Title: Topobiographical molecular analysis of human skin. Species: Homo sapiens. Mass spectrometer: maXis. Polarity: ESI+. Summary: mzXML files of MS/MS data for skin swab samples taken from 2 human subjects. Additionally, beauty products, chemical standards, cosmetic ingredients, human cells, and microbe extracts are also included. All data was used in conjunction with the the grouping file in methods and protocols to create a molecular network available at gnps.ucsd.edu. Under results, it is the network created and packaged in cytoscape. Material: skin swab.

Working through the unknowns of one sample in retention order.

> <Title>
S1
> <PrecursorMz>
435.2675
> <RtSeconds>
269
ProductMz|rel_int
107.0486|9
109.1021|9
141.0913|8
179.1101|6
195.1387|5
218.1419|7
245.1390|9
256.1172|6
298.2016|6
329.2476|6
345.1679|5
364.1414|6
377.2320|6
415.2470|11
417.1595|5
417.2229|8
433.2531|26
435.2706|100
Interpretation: Tentative composition C23H40NaO6+. This ion alone may not settle the call.

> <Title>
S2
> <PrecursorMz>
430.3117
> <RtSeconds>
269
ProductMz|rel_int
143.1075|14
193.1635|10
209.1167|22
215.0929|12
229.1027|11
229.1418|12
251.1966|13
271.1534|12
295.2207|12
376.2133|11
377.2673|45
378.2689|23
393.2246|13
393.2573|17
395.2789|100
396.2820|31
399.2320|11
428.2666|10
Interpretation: Tentative composition C23H44NO6+. This scan alone may not settle the call.
Peak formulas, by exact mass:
395.2789: C23H39O5+ loss of H2O + NH3
377.2673: C23H37O4+ loss of 2 H2O + NH3
271.1534: C14H23O5+ loss of C9H21NO
251.1966: C16H27O2+ loss of C7H17NO4
229.1418: C12H21O4+
209.1167: C12H17O3+
143.1075: C8H15O2+

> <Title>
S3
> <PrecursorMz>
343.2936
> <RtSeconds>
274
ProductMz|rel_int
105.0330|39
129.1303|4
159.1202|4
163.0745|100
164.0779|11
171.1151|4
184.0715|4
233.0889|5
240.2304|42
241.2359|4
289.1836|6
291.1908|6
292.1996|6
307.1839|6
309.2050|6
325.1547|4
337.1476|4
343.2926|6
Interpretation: Tentative composition C19H39N2O3+. This scan alone may not settle the call.
Peak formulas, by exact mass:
343.2926: C19H39N2O3+ (precursor)
240.2304: C15H30NO+ loss of C4H9NO2
171.1151: C13H15+ loss of C6H24N2O3
163.0745: C10H11O2+ loss of C9H28N2O
105.0330: C7H5O+

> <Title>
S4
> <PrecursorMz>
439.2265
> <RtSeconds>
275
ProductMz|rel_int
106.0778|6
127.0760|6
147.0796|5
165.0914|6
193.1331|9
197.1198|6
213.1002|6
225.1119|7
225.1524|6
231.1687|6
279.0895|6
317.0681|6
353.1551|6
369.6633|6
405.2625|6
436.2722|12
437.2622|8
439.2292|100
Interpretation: Tentative composition C21H36NaO8+. This ion alone may not settle the call.

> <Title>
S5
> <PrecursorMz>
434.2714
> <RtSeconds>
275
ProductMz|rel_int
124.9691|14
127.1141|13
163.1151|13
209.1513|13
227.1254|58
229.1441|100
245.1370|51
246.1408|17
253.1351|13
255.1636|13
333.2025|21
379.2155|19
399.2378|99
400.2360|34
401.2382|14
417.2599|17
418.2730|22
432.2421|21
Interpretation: Tentative composition C21H40NO8+.
Peak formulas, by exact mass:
399.2378: C21H35O7+ loss of H2O + NH3
333.2025: C20H29O4+ loss of CH11NO4
245.1370: C12H21O5+ loss of C9H19NO3
229.1441: C12H21O4+
227.1254: C12H19O4+
209.1513: C13H21O2+
124.9691: CHO7+

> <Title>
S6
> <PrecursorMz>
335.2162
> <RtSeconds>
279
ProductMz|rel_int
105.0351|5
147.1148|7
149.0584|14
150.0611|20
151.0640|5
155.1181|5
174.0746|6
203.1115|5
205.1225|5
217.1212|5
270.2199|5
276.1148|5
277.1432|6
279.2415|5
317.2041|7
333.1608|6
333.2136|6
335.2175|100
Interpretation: Tentative composition C18H32NaO4+. This ion alone may not settle the call.

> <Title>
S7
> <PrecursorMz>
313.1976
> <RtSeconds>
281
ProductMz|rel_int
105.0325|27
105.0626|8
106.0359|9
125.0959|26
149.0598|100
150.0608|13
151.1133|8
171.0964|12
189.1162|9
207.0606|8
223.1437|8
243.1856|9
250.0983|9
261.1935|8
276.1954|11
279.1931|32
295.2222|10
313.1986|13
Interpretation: Tentative composition C17H29O5+. This scan alone may not settle the call.
Peak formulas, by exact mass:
313.1986: C17H29O5+ (precursor)
149.0598: C9H9O2+ loss of C8H20O3
125.0959: C8H13O+ loss of C9H16O4
105.0325: C7H5O+
Candidates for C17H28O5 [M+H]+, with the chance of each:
Arteether, CCOC1OC2OC3(C)CCC4C(C)CCC(C1C)C24OO3: 0.25
7-O-methylkoninginin D, CCCCCCC(O)C1CC(OC)C2=C(O1)C(O)CCC2=O: 0.04
something else: 0.71

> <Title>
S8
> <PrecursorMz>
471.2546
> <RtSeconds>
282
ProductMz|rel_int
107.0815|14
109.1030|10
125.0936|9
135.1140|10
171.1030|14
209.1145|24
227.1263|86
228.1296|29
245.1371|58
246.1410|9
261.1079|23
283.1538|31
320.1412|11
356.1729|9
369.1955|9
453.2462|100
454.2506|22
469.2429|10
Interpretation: Tentative composition C24H39O9+.
Peak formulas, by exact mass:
453.2462: C24H37O8+ loss of H2O
283.1538: C15H23O5+ loss of C9H16O4
245.1371: C12H21O5+
227.1263: C12H19O4+
209.1145: C12H17O3+
125.0936: C8H13O+

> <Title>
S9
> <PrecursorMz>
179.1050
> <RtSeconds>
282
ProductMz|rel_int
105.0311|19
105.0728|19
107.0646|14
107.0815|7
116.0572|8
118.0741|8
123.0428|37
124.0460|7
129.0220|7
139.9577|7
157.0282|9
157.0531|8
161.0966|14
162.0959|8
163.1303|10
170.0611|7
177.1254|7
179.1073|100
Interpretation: The ion is C11H15O2+. This scan alone may not settle the call.

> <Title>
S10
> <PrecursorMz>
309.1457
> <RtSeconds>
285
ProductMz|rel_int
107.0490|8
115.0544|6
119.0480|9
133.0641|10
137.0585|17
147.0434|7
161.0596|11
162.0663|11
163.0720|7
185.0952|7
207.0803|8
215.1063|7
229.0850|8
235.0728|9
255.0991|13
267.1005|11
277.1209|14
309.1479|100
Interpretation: Tentative composition C20H21O3+. This scan alone may not settle the call.
Peak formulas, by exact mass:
309.1479: C20H21O3+ (precursor)
277.1209: C19H17O2+ loss of CH4O
267.1005: C17H15O3+ loss of C3H6
255.0991: C16H15O3+ loss of C4H6
235.0728: C16H11O2+ loss of C4H10O
229.0850: C14H13O3+ loss of C6H8
215.1063: C14H15O2+ loss of C6H6O
207.0803: C15H11O+ loss of C5H10O2
185.0952: C13H13O+ loss of C7H8O2
161.0596: C10H9O2+ loss of C10H12O
147.0434: C9H7O2+ loss of C11H14O
137.0585: C8H9O2+ loss of C12H12O
133.0641: C9H9O+ loss of C11H12O2
119.0480: C8H7O+ loss of C12H14O2
115.0544: C9H7+ loss of C11H14O3
107.0490: C7H7O+

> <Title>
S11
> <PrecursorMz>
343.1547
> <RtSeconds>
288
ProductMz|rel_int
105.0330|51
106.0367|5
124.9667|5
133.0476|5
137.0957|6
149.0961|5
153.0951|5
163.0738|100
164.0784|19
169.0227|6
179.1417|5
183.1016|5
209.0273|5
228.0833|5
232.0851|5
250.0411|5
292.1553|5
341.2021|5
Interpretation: Likely Di(propylene glycol) dibenzoate, CC(COCC(C)OC(=O)c1ccccc1)OC(=O)c1ccccc1 or a close isomer (C20H22O5, [M+H]+). Likely class: Benzene and substituted derivatives.
Peak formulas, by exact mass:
183.1016: C10H15O3+ loss of C10H8O2
179.1417: C12H19O+ loss of C8H4O4
163.0738: C10H11O2+ loss of C10H12O3
149.0961: C10H13O+ loss of C10H10O4
137.0957: C9H13O+
133.0476: C5H9O4+
105.0330: C7H5O+
Candidates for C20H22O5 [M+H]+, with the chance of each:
Di(propylene glycol) dibenzoate, CC(COCC(C)OC(=O)c1ccccc1)OC(=O)c1ccccc1: 0.43
3-(3-benzoyloxypropoxy)propyl benzoate, O=C(OCCCOCCCOC(=O)c1ccccc1)c1ccccc1: 0.08
2-(2-benzoyloxypropoxy)propyl benzoate, CC(COC(=O)c1ccccc1)OCC(C)OC(=O)c1ccccc1: 0.07
something else: 0.42

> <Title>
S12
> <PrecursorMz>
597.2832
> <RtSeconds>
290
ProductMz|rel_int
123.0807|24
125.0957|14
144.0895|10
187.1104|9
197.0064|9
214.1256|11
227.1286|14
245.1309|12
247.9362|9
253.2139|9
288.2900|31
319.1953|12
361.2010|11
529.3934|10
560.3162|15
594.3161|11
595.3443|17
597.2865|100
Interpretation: Tentative composition C28H46NaO12+. This ion alone may not settle the call.
Peak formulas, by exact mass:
597.2865: C28H46NaO12+ (precursor)
361.2010: C21H29O5+
227.1286: C12H19O4+
125.0957: C8H13O+
123.0807: C8H11O+

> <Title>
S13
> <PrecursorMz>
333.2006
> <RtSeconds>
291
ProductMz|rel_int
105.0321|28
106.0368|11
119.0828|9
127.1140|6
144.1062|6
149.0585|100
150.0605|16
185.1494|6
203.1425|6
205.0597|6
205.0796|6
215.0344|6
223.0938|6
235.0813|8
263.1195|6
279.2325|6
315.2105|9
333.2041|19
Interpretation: Tentative composition C18H30NaO4+. This ion alone may not settle the call.
Peak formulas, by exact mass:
333.2041: C18H30NaO4+ (precursor)
203.1425: C14H19O+ loss of C4H11NaO3
149.0585: C9H9O2+ loss of C9H21NaO2

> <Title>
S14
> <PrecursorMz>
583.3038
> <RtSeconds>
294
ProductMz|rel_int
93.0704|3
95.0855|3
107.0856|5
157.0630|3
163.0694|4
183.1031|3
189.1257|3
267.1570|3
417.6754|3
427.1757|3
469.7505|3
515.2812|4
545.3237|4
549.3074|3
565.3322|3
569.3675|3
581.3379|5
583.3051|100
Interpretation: Tentative composition C28H48NaO11+.
Peak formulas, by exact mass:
583.3051: C28H48NaO11+ (precursor)
107.0856: C8H11+
95.0855: C7H11+
93.0704: C7H9+

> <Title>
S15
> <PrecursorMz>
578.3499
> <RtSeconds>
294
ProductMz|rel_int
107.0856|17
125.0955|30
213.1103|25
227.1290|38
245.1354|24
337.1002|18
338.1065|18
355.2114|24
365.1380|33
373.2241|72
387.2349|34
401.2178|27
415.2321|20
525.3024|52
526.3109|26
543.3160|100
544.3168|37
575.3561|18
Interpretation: Tentative composition C28H52NO11+. This scan alone may not settle the call.
Peak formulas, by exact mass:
543.3160: C28H47O10+ loss of H2O + NH3
525.3024: C28H45O9+ loss of 2 H2O + NH3
415.2321: C21H35O8+ loss of C7H17NO3
401.2178: C20H33O8+ loss of C8H19NO3
387.2349: C20H35O7+ loss of C8H17NO4
373.2241: C19H33O7+
365.1380: C15H25O10+
355.2114: C19H31O6+
338.1065: C12H20NO10+
245.1354: C12H21O5+
213.1103: C11H17O4+
125.0955: C8H13O+
107.0856: C8H11+

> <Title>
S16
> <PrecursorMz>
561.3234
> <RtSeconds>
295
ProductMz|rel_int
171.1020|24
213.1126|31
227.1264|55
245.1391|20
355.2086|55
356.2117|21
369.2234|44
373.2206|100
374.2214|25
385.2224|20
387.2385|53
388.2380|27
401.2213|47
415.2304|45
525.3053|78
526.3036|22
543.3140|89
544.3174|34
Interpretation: Tentative composition C28H49O11+.
Peak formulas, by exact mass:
543.3140: C28H47O10+ loss of H2O
525.3053: C28H45O9+ loss of 2 H2O
415.2304: C21H35O8+ loss of C7H14O3
387.2385: C20H35O7+ loss of C8H14O4
385.2224: C20H33O7+ loss of C8H16O4
373.2206: C19H33O7+ loss of C9H16O4
369.2234: C20H33O6+ loss of C8H16O5
355.2086: C19H31O6+
245.1391: C12H21O5+
227.1264: C12H19O4+
213.1126: C11H17O4+
171.1020: C9H15O3+

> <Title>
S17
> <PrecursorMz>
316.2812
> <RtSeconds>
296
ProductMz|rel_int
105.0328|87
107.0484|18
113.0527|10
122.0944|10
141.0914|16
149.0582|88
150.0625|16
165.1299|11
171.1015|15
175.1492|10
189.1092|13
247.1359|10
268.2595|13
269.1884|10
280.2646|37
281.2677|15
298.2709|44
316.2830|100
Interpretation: Tentative composition C18H38NO3+. This scan alone may not settle the call.

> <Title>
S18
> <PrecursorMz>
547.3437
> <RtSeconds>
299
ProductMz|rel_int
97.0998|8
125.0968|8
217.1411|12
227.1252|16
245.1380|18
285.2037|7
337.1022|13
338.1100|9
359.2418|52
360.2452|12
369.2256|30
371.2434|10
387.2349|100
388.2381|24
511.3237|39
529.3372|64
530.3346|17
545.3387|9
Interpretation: Tentative composition C28H51O10+.
Peak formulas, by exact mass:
529.3372: C28H49O9+ loss of H2O
511.3237: C28H47O8+ loss of 2 H2O
387.2349: C20H35O7+ loss of C8H16O3
371.2434: C20H35O6+ loss of C8H16O4
369.2256: C20H33O6+ loss of C8H18O4
359.2418: C19H35O6+ loss of C9H16O4
285.2037: C16H29O4+
245.1380: C12H21O5+
227.1252: C12H19O4+
217.1411: C11H21O4+
125.0968: C8H13O+
97.0998: C7H13+

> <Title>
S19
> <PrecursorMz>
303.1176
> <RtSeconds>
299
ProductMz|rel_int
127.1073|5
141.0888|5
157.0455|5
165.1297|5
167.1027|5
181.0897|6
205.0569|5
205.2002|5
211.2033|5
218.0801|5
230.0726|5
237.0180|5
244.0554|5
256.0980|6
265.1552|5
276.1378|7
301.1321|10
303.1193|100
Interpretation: Tentative composition C15H20NaO5+. This ion alone may not settle the call.

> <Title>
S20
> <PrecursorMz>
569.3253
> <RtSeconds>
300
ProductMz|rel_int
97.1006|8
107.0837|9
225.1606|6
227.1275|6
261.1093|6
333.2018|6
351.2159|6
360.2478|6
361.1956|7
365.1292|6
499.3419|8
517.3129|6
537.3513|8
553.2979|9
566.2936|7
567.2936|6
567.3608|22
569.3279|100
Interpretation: Tentative composition C28H50NaO10+. This ion alone may not settle the call.
Peak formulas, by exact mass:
569.3279: C28H50NaO10+ (precursor)
553.2979: C27H46NaO10+ loss of CH4
361.1956: C19H30NaO5+
333.2018: C18H30NaO4+
227.1275: C12H19O4+
97.1006: C7H13+

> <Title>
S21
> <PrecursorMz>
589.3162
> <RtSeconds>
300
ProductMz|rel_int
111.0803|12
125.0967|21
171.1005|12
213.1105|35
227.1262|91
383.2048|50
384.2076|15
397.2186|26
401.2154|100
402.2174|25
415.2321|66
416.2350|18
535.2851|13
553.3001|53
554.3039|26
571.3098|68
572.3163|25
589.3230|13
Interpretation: Tentative composition C29H49O12+.
Peak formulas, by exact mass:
571.3098: C29H47O11+ loss of H2O
553.3001: C29H45O10+ loss of 2 H2O
535.2851: C29H43O9+ loss of 3 H2O
415.2321: C21H35O8+ loss of C8H14O4
401.2154: C20H33O8+ loss of C9H16O4
397.2186: C21H33O7+ loss of C8H16O5
383.2048: C20H31O7+
227.1262: C12H19O4+
213.1105: C11H17O4+
171.1005: C9H15O3+
125.0967: C8H13O+
111.0803: C7H11O+

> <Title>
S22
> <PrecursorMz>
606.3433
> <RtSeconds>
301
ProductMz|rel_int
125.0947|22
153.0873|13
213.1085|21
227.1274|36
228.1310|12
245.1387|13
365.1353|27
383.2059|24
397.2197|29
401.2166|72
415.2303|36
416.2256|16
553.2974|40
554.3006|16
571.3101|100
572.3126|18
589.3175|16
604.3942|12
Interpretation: Tentative composition C29H52NO12+.
Peak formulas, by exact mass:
589.3175: C29H49O12+ loss of NH3
571.3101: C29H47O11+ loss of H2O + NH3
553.2974: C29H45O10+ loss of 2 H2O + NH3
416.2256: C20H34NO8+ loss of C9H18O4
415.2303: C21H35O8+ loss of C8H17NO4
401.2166: C20H33O8+
397.2197: C21H33O7+
383.2059: C20H31O7+
245.1387: C12H21O5+
227.1274: C12H19O4+
213.1085: C11H17O4+
125.0947: C8H13O+

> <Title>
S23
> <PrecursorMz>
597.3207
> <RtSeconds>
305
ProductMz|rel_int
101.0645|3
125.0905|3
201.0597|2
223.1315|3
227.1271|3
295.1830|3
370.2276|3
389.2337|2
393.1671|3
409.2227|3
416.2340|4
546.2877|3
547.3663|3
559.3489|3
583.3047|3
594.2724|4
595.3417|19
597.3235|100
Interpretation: The ion is C29H50NaO11+. This ion alone may not settle the call.

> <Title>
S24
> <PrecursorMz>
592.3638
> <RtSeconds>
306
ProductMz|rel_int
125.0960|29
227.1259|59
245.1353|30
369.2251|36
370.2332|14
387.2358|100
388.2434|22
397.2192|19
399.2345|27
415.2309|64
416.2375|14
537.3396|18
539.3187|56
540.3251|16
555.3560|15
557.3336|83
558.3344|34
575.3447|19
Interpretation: Tentative composition C29H54NO11+.
Peak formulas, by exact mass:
575.3447: C29H51O11+ loss of NH3
557.3336: C29H49O10+ loss of H2O + NH3
539.3187: C29H47O9+ loss of 2 H2O + NH3
415.2309: C21H35O8+ loss of C8H19NO3
399.2345: C21H35O7+ loss of C8H19NO4
387.2358: C20H35O7+
369.2251: C20H33O6+
245.1353: C12H21O5+
227.1259: C12H19O4+
125.0960: C8H13O+

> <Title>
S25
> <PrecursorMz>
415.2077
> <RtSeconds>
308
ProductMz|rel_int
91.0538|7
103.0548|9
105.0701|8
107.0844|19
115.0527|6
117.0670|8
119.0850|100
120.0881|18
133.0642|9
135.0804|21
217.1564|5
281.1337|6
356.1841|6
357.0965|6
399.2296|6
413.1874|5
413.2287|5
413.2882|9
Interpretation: [M+Na]+ of C22H32O6; a weak lead is CC(=O)OCC(=CC(=O)O)CCC1C(C=O)=CC(O)C2C(C)(C)CCCC12C or something close to it.
Peak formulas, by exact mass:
135.0804: C9H11O+
133.0642: C9H9O+
119.0850: C9H11+
107.0844: C8H11+
105.0701: C8H9+
103.0548: C8H7+
91.0538: C7H7+
Candidates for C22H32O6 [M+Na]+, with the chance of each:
CC(=O)OCC(=CC(=O)O)CCC1C(C=O)=CC(O)C2C(C)(C)CCCC12C: 0.43
something else: 0.57
